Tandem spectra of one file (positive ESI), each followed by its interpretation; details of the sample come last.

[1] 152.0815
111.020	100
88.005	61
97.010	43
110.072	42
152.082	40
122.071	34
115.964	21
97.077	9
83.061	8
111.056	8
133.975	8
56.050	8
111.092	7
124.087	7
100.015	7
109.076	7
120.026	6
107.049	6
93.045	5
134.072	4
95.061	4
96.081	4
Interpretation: Best ion formula, uncertain: C7H10N3O+. The call may need more than this one scan. It comes off at 4.5 min.

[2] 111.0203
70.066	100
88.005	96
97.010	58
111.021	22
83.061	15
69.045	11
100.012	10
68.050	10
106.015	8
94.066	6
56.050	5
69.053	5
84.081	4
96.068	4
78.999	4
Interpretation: No confident match or formula. It comes off at 4.5 min.

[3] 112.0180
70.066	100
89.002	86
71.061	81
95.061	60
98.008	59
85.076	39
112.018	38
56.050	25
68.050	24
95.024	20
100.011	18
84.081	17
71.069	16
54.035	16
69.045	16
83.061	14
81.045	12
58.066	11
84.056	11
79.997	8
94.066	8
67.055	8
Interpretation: Unknown. It comes off at 4.5 min.

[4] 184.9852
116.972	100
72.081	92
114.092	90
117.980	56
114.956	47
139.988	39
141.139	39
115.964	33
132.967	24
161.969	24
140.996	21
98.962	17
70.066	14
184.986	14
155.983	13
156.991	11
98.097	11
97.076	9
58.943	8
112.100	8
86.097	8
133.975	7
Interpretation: Reads as inorganic or metal-containing ion. This scan alone may not settle the call. Estimated probability 0.78. It comes off at 4.5 min.

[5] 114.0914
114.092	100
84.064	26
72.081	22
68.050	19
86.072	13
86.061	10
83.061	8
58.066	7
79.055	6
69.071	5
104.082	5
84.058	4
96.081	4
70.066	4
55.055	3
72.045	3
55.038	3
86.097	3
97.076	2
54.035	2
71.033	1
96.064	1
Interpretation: Ion formula C6H12NO+; adduct and structure open. Estimated probability 1.00. It comes off at 4.6 min.
Fragment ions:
54.035 = C3H4N+ loss of C3H8O
55.055 = C4H7+ loss of C2H5NO
58.066 = C3H8N+ loss of C3H4O
68.050 = C4H6N+ loss of C2H6O
69.071 = C5H9+ loss of CH3NO
70.066 = C4H8N+ loss of C2H4O
72.045 = C3H6NO+ loss of C3H6
72.081 = C4H10N+ loss of C2H2O
79.055 = C6H7+ loss of H2O + NH3
86.061 = C4H8NO+ loss of C2H4
86.097 = C5H12N+ loss of CO
96.081 = C6H10N+ loss of H2O
114.092 = precursor

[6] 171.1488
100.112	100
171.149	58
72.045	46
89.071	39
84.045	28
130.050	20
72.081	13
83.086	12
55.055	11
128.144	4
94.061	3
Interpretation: Ion C9H19N2O+, likely [M+H]+ of C9H18N2O; structure open. Estimated probability 0.83. It comes off at 4.6 min.
Fragment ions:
55.055 = C4H7+
72.045 = C3H6NO+ loss of C6H13N
72.081 = C4H10N+ loss of C5H9NO
83.086 = C6H11+ loss of C3H8N2O
84.045 = C4H6NO+ loss of C5H13N
89.071 = C3H9N2O+ loss of C6H10
100.112 = C6H14N+ loss of C3H5NO
128.144 = C8H18N+ loss of HNCO
171.149 = precursor

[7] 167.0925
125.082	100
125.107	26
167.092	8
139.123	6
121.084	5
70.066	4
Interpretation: Ion C7H11N4O+, likely [M+H]+ of C7H10N4O; structure open. Estimated probability 0.70. It comes off at 4.6 min.
Structure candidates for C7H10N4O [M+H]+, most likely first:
CC(=O)Nc1nc(C)nc(C)n1 (in silico) (0.07)
CC(=O)Nc1nnc(C)c(C)n1 (in silico) (0.05)
not listed (0.88)
Fragment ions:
125.082 = C5H9N4+ loss of C2H2O
167.092 = precursor

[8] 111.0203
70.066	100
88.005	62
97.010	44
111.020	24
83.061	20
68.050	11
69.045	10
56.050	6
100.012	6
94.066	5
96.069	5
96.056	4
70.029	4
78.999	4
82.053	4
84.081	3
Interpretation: Not annotated. It comes off at 4.7 min.

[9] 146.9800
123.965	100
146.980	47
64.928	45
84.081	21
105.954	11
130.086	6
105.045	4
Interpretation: Reads as inorganic or metal-containing ion. Estimated probability 0.80. It comes off at 4.7 min.

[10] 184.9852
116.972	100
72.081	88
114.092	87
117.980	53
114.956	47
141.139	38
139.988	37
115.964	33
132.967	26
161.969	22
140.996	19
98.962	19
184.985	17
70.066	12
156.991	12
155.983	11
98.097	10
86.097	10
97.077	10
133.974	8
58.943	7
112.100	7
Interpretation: Reads as inorganic or metal-containing ion. Estimated probability 0.80. It comes off at 4.7 min.

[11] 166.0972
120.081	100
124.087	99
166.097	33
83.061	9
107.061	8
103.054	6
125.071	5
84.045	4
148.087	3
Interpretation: Ion C8H12N3O+, likely [M+H]+ of C8H11N3O; structure open. It comes off at 4.7 min.

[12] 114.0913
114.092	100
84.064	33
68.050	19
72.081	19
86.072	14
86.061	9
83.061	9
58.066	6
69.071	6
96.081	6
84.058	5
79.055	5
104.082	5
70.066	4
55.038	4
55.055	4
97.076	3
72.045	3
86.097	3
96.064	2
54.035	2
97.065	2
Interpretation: Ion formula C6H12NO+; adduct and structure open. Estimated probability 1.00. It comes off at 4.8 min.
Fragment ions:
54.035 = C3H4N+ loss of C3H8O
55.055 = C4H7+ loss of C2H5NO
58.066 = C3H8N+ loss of C3H4O
68.050 = C4H6N+ loss of C2H6O
69.071 = C5H9+ loss of CH3NO
70.066 = C4H8N+ loss of C2H4O
72.045 = C3H6NO+ loss of C3H6
72.081 = C4H10N+ loss of C2H2O
79.055 = C6H7+ loss of H2O + NH3
86.061 = C4H8NO+ loss of C2H4
86.097 = C5H12N+ loss of CO
96.081 = C6H10N+ loss of H2O
97.065 = C6H9O+ loss of NH3
114.092 = precursor

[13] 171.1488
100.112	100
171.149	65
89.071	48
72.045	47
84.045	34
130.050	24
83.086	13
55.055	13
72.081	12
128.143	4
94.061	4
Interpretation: Ion C9H19N2O+, likely [M+H]+ of C9H18N2O; structure open. Estimated probability 0.83. It comes off at 4.8 min.
Fragment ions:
55.055 = C4H7+
72.045 = C3H6NO+ loss of C6H13N
72.081 = C4H10N+ loss of C5H9NO
83.086 = C6H11+ loss of C3H8N2O
84.045 = C4H6NO+ loss of C5H13N
89.071 = C3H9N2O+ loss of C6H10
100.112 = C6H14N+ loss of C3H5NO
128.143 = C8H18N+ loss of HNCO
171.149 = precursor

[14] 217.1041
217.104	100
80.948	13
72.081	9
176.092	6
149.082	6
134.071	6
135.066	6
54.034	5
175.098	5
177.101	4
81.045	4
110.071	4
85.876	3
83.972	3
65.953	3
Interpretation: Not annotated. It comes off at 4.8 min.

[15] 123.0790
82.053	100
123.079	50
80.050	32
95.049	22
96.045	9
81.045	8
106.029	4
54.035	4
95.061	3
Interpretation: Neutral losses: C2H4 to 95.049. By mass alone: 95.049 C6H7O+, 81.045 C4H5N2+, 80.050 C5H6N+. It comes off at 4.8 min.

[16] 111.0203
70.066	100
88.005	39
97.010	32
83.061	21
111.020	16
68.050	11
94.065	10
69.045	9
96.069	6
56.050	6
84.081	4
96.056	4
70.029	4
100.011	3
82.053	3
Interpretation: Unknown. It comes off at 4.9 min.

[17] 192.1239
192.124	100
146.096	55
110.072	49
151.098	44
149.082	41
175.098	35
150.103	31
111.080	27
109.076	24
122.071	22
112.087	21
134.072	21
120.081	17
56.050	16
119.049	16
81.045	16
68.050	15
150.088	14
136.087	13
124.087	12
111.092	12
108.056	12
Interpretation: Best ion formula, uncertain: C9H14N5+. Estimated probability 0.78. It comes off at 4.9 min.
Fragment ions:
56.050 = C3H6N+
68.050 = C4H6N+
81.045 = C4H5N2+
108.056 = C5H6N3+ loss of C4H8N2
109.076 = C6H9N2+ loss of C3H5N3
110.072 = C5H8N3+ loss of C4H6N2
111.092 = C6H11N2+ loss of C3H3N3
112.087 = C5H10N3+ loss of C4H4N2
122.071 = C6H8N3+ loss of C3H6N2
124.087 = C6H10N3+ loss of C3H4N2
134.072 = C7H8N3+ loss of C2H6N2
136.087 = C7H10N3+ loss of C2H4N2
149.082 = C7H9N4+ loss of C2H5N
150.103 = C8H12N3+ loss of CH2N2
151.098 = C7H11N4+ loss of C2H3N
175.098 = C9H11N4+ loss of NH3
192.124 = precursor

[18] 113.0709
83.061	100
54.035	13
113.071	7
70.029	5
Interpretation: Ion C5H9N2O+, likely [M+H]+ of C5H8N2O; structure open. Estimated probability 0.85. It comes off at 5.0 min.
Fragment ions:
54.035 = C3H4N+ loss of C2H5NO
70.029 = C3H4NO+ loss of C2H5N
83.061 = C4H7N2+ loss of CH2O
113.071 = precursor

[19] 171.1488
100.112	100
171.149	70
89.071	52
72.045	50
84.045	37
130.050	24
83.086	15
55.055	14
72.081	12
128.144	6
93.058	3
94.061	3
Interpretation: Ion C9H19N2O+, likely [M+H]+ of C9H18N2O; structure open. Estimated probability 0.83. It comes off at 5.0 min.
Fragment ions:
55.055 = C4H7+
72.045 = C3H6NO+ loss of C6H13N
72.081 = C4H10N+ loss of C5H9NO
83.086 = C6H11+ loss of C3H8N2O
84.045 = C4H6NO+ loss of C5H13N
89.071 = C3H9N2O+ loss of C6H10
100.112 = C6H14N+ loss of C3H5NO
128.144 = C8H18N+ loss of HNCO
171.149 = precursor

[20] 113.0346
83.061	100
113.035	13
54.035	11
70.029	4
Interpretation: Ion C4H5N2O2+, likely [M+H]+ of C4H4N2O2; structure open. Much of the strong signal is not assigned to this ion. It comes off at 5.0 min.

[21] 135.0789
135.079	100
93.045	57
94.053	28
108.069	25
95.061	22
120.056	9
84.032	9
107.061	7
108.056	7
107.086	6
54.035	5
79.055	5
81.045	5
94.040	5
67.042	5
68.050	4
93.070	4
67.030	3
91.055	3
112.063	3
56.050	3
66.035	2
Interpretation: Neutral losses: HCN to 108.069. By mass alone: 120.056 C6H6N3+, 108.056 C5H6N3+, 107.061 C6H7N2+, 95.061 C5H7N2+, 94.040 C4H4N3+, 93.070 C7H9+, 93.045 C5H5N2+, 91.055 C7H7+, 81.045 C4H5N2+, 79.055 C6H7+, 68.050 C4H6N+, 67.030 C3H3N2+. It comes off at 5.0 min.

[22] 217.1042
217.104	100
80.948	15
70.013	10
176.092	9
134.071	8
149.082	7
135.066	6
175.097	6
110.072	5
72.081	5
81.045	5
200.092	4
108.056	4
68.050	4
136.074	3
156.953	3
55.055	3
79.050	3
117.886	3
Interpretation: Best ion formula, uncertain: C8H18NaO5+. The call may need more than this one scan. It comes off at 5.0 min.

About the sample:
MS platform: Q Exactive Plus
Sample metadata: method: C8 column, positive mode, Q Exactive Plus; run type: blank
Project: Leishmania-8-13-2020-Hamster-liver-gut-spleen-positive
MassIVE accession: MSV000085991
